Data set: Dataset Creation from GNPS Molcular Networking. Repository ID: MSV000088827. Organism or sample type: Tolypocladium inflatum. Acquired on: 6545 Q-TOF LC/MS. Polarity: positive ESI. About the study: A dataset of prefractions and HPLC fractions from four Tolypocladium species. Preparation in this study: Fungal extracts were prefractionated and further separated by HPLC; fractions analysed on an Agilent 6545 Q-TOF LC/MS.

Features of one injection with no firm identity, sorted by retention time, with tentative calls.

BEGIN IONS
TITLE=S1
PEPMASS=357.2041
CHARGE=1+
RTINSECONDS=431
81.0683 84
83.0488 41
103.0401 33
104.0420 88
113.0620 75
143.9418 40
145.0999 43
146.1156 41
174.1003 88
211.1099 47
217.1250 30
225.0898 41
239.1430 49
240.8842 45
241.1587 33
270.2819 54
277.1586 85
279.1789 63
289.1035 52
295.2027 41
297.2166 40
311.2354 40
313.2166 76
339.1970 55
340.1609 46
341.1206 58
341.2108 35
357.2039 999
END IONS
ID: Tentative composition C20H30NaO4+. This scan alone may not settle the call.

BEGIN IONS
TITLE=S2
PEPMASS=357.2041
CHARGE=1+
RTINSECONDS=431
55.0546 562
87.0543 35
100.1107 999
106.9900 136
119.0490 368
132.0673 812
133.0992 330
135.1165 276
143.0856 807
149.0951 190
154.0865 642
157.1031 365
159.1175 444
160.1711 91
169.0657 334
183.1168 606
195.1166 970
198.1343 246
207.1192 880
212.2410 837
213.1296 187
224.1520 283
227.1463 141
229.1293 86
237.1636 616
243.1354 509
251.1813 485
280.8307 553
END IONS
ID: Tentative composition C20H30NaO4+. This scan alone may not settle the call.

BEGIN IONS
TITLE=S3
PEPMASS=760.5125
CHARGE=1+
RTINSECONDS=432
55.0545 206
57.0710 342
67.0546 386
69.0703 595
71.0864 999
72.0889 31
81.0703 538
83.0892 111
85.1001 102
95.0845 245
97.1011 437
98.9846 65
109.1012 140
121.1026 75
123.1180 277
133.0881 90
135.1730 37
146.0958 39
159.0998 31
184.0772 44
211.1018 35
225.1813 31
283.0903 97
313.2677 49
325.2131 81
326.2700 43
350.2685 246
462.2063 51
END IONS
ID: Probably PS 34:2, C40H74NO10P, as [M+H]+. Estimated probability 0.82.
Peak assignments: m/z 350.2685 C21H36NO3+; m/z 326.2700 C19H36NO3+; m/z 325.2131 C15H34O5P+; m/z 109.1012 C8H13+; m/z 98.9846 H4O4P+; m/z 97.1011 C7H13+; m/z 81.0703 C6H9+; m/z 71.0864 C5H11+; m/z 69.0703 C5H9+; m/z 67.0546 C5H7+; m/z 55.0545 C4H7+

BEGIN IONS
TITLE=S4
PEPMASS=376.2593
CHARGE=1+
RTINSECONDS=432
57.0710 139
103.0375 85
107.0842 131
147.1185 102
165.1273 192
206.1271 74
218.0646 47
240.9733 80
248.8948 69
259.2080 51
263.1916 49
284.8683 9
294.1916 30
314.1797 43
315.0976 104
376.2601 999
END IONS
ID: Tentative composition C21H34N3O3+. This scan alone may not settle the call.

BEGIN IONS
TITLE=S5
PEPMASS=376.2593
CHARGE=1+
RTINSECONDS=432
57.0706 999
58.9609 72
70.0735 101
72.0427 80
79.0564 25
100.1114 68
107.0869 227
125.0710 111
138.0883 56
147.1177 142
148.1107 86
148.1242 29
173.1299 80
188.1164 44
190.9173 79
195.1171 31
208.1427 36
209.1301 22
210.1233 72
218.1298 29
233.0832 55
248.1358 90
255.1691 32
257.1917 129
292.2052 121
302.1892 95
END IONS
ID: C21H34N3O3+; most likely C21H33N3O3 as [M+H]+. No structure assigned. This scan alone may not settle the call. Estimated probability 0.77.
Peak assignments: m/z 210.1233 C10H16N3O2+; m/z 147.1177 C11H15+; m/z 138.0883 C3H12N3O3+; m/z 125.0710 C6H9N2O+; m/z 100.1114 C6H14N+; m/z 57.0706 C4H9+
Candidates for C21H33N3O3 [M+H]+, with the chance of each: 19% CC(C)(C)C(=O)Nc1cc(NC(=O)C(C)(C)C)cc(NC(=O)C(C)(C)C)c1; 81% not listed

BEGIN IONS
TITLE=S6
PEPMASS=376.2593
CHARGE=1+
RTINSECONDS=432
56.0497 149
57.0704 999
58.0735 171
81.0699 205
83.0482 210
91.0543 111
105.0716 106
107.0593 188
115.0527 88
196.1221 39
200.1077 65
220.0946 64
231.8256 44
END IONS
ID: C21H34N3O3+; most likely C21H33N3O3 as [M+H]+. No structure assigned. This scan alone may not settle the call. Estimated probability 0.77.
Peak assignments: m/z 200.1077 C13H14NO+; m/z 91.0543 C7H7+; m/z 81.0699 C6H9+; m/z 57.0704 C4H9+; m/z 56.0497 C3H6N+
Candidates for C21H33N3O3 [M+H]+, with the chance of each: 19% CC(C)(C)C(=O)Nc1cc(NC(=O)C(C)(C)C)cc(NC(=O)C(C)(C)C)c1; 81% not listed

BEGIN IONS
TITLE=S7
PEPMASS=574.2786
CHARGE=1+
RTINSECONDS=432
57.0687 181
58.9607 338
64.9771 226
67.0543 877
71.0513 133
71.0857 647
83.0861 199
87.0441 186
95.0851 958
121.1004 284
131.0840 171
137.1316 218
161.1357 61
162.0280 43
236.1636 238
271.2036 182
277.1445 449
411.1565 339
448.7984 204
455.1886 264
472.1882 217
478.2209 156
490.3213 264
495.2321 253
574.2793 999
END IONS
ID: Small ions: 95.0851 C7H11+, 87.0441 C4H7O2+, 71.0857 C5H11+, 67.0543 C5H7+.

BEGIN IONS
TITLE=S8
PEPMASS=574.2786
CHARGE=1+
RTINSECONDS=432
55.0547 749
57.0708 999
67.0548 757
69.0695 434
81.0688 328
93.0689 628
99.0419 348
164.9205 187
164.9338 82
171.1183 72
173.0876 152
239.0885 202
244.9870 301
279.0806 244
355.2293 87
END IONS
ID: Small ions: 69.0695 C5H9+, 55.0547 C4H7+.

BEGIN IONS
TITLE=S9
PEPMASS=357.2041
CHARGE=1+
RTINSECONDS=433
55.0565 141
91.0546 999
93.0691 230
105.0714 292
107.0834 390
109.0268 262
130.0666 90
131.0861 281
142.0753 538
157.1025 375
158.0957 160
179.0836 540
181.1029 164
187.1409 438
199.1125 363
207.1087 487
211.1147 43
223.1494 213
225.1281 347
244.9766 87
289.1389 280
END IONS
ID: C20H30NaO4+; most likely C20H30O4 as [M+Na]+. No structure assigned. Estimated probability 0.76.
Peak assignments: m/z 199.1125 C14H15O+; m/z 131.0861 C10H11+; m/z 109.0268 C4H6NaO2+; m/z 93.0691 C7H9+; m/z 91.0546 C7H7+

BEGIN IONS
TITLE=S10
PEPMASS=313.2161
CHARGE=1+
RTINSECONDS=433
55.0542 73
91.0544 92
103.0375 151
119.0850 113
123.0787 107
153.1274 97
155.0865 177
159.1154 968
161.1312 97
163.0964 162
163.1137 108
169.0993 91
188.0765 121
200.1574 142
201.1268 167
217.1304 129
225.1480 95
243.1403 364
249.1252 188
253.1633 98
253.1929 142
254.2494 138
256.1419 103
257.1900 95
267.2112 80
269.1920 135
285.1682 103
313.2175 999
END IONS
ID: Ion formula C21H29O2+; adduct and structure open. This scan alone may not settle the call.

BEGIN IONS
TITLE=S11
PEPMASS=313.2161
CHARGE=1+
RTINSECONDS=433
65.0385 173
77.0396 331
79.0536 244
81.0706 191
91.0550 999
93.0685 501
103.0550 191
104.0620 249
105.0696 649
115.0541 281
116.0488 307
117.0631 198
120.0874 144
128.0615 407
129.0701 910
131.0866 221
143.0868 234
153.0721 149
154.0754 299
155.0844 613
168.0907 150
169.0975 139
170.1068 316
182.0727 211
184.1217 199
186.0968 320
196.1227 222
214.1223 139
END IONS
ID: C21H29O2+; most likely C21H28O2 as [M+H]+. No structure assigned. Estimated probability 0.81.
Peak assignments: m/z 182.0727 C13H10O+•; m/z 131.0866 C10H11+; m/z 129.0701 C10H9+; m/z 128.0615 C10H8+•; m/z 115.0541 C9H7+; m/z 105.0696 C8H9+; m/z 104.0620 C8H8+•; m/z 103.0550 C8H7+; m/z 91.0550 C7H7+; m/z 81.0706 C6H9+; m/z 79.0536 C6H7+; m/z 77.0396 C6H5+; m/z 65.0385 C5H5+

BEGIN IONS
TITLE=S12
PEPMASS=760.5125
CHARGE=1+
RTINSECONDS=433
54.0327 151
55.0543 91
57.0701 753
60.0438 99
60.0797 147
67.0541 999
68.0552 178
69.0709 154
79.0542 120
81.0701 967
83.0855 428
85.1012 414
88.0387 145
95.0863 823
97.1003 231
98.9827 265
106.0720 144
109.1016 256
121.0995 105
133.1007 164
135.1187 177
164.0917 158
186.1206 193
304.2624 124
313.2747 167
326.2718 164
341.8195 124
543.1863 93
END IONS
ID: Probably PS 34:2, C40H74NO10P, as [M+H]+. Estimated probability 0.81.
Peak assignments: m/z 313.2747 C19H37O3+; m/z 164.0917 C6H14NO4+; m/z 133.1007 C10H13+; m/z 109.1016 C8H13+; m/z 97.1003 C7H13+; m/z 95.0863 C7H11+; m/z 88.0387 C3H6NO2+; m/z 85.1012 C6H13+; m/z 83.0855 C6H11+; m/z 81.0701 C6H9+; m/z 79.0542 C6H7+; m/z 67.0541 C5H7+; m/z 60.0438 C2H6NO+; m/z 57.0701 C4H9+; m/z 55.0543 C4H7+

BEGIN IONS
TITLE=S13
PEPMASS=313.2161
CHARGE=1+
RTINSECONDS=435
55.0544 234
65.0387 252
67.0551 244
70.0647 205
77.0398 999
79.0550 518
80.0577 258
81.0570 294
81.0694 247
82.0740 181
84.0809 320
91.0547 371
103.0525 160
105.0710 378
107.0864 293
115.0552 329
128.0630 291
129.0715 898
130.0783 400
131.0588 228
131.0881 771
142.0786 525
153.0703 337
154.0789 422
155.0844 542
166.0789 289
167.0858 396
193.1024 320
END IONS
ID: Small ions: 167.0858 C13H11+, 153.0703 C12H9+, 91.0547 C7H7+, 84.0809 C5H10N+, 65.0387 C5H5+, 55.0544 C4H7+.

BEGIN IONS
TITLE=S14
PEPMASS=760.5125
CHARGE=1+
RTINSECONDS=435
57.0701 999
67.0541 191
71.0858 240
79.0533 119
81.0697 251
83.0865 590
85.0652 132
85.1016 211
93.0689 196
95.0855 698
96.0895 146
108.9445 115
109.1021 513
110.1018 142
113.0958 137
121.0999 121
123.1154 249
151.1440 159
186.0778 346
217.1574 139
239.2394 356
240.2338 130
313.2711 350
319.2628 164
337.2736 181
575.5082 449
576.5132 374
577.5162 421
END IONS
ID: C40H75NO10P+; most likely C40H74NO10P as [M+H]+. No structure assigned. Class: Glycerophospholipids. This scan alone may not settle the call. Estimated probability 0.93.
Peak assignments: m/z 576.5132 C33H71NO4P+; m/z 337.2736 C21H37O3+; m/z 319.2628 C21H35O2+; m/z 113.0958 C7H13O+; m/z 109.1021 C8H13+; m/z 95.0855 C7H11+; m/z 85.1016 C6H13+; m/z 85.0652 C5H9O+; m/z 83.0865 C6H11+; m/z 81.0697 C6H9+; m/z 71.0858 C5H11+; m/z 67.0541 C5H7+; m/z 57.0701 C4H9+

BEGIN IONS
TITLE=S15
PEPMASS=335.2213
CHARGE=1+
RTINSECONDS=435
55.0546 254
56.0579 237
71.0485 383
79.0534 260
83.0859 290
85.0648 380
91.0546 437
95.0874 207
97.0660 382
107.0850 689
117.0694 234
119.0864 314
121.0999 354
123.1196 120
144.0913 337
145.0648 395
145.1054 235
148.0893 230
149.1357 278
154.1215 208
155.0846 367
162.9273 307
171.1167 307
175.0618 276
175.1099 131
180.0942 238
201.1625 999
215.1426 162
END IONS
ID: Ion formula C20H31O4+; adduct and structure open. This scan alone may not settle the call. Estimated probability 0.94.
Peak assignments: m/z 215.1426 C15H19O+; m/z 180.0942 C14H12+•; m/z 171.1167 C13H15+; m/z 155.0846 C12H11+; m/z 148.0893 C10H12O+•; m/z 145.0648 C10H9O+; m/z 119.0864 C9H11+; m/z 117.0694 C9H9+; m/z 107.0850 C8H11+; m/z 91.0546 C7H7+; m/z 85.0648 C5H9O+; m/z 83.0859 C6H11+; m/z 79.0534 C6H7+; m/z 71.0485 C4H7O+; m/z 55.0546 C4H7+
Candidates for C20H30O4 [M+H]+, with the chance of each: 14% CC1C2=CC(=O)OC2(O)CC2C1CCC1C(C)(C)CCC(O)C21C; 86% not listed

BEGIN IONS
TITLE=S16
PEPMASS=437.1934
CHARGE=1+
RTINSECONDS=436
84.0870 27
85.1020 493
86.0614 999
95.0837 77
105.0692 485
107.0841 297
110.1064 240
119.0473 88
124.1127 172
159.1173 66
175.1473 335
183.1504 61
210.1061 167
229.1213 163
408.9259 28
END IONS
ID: Ion formula C24H30NaO6+; adduct and structure open. This ion alone may not settle the call.

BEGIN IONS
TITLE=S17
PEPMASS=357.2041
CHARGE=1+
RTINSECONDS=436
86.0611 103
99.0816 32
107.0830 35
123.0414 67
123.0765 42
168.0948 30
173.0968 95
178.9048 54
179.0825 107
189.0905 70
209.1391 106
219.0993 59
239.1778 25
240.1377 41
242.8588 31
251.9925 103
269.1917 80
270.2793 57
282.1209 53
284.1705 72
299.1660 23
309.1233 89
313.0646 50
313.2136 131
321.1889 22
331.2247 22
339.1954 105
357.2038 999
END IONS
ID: Tentative composition C20H30NaO4+. This scan alone may not settle the call.

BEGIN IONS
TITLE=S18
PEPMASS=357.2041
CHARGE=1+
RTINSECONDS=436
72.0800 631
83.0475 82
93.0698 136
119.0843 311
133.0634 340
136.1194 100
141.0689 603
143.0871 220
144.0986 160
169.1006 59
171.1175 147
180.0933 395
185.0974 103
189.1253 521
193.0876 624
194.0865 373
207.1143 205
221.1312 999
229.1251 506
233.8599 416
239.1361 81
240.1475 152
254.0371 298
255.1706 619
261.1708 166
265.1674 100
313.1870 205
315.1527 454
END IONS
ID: Tentative composition C20H30NaO4+. This scan alone may not settle the call.

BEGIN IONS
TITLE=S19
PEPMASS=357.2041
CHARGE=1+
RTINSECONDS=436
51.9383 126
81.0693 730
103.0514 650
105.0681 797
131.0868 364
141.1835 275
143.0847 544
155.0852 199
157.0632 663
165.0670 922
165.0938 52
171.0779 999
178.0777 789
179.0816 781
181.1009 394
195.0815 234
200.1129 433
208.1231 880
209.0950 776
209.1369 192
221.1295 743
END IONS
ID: C20H30NaO4+; most likely C20H30O4 as [M+Na]+. No structure assigned. This scan alone may not settle the call. Estimated probability 0.74.
Peak assignments: m/z 195.0815 C14H11O+; m/z 181.1009 C14H13+; m/z 178.0777 C14H10+•; m/z 171.0779 C10H12NaO+; m/z 157.0632 C9H10NaO+; m/z 155.0852 C12H11+; m/z 143.0847 C11H11+; m/z 81.0693 C6H9+
